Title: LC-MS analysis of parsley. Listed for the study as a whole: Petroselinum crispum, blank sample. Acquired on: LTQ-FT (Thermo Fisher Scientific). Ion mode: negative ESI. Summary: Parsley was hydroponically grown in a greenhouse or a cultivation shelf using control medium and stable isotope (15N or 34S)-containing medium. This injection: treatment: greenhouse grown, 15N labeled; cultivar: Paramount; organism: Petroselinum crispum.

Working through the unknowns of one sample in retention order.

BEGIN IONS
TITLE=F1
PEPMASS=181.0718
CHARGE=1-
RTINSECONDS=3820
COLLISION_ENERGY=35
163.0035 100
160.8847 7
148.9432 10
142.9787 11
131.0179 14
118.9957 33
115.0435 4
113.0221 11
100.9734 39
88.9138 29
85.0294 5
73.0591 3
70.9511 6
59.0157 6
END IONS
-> Best ion formula, uncertain: C6H13O6-. Some main peaks are unassigned, so the spectrum may be mixed. The spectrum may be mixed.

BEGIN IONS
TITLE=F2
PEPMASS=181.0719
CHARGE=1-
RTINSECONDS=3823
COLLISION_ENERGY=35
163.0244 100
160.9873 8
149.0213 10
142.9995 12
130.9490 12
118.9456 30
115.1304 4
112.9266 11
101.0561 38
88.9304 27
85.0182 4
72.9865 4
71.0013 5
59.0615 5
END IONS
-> Best ion formula, uncertain: C6H13O6-. A better scan would help confirm this. Some main peaks are unassigned, so the spectrum may be mixed.

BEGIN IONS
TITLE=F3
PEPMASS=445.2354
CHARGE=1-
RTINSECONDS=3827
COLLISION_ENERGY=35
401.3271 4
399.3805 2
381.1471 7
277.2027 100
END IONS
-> Formula candidates: C22H38O7P-, score 0.58. The first would be C22H39O7P as [M-H]-.

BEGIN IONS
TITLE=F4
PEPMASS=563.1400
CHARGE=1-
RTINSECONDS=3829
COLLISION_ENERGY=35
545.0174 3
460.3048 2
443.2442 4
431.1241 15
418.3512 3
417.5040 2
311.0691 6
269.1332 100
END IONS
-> Best ion formula, uncertain: C26H27O14-. Another ion of the same compound would help confirm this.
Annotated peaks: 269.1332 C21H17-

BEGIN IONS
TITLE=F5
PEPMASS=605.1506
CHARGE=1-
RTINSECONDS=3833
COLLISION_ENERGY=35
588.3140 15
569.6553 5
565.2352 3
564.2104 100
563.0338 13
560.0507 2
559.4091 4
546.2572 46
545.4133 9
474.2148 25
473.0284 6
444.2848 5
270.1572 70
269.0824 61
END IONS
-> Best ion formula, uncertain: C28H29O15-. Some main peaks are unassigned, so the spectrum may be mixed.

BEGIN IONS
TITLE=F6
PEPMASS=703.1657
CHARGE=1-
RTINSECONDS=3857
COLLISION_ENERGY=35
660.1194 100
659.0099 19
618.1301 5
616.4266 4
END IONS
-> Formula candidates: C28H32FN2O18-, score 1.00. The first would be C28H33FN2O18 as [M-H]-. If C28H32FN2O18-: assigned ions: 660.1194 C26H27FNO18-, 618.1301 C24H28NO18-.

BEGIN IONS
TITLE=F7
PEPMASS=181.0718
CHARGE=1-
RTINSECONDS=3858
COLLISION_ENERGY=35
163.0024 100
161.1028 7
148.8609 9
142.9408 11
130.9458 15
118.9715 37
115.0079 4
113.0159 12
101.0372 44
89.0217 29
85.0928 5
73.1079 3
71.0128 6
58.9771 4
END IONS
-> Ion C6H13O6-, likely [M-H]- of C6H14O6; structure open. Some main peaks are unassigned, so the spectrum may be mixed. The spectrum may be mixed.

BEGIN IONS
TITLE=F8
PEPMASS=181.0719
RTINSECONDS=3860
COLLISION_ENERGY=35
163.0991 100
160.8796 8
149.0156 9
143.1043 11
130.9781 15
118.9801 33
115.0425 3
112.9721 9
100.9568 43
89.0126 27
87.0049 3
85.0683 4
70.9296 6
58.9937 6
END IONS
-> Best ion formula, uncertain: C6H13O6-. Some main peaks are unassigned, so the spectrum may be mixed.
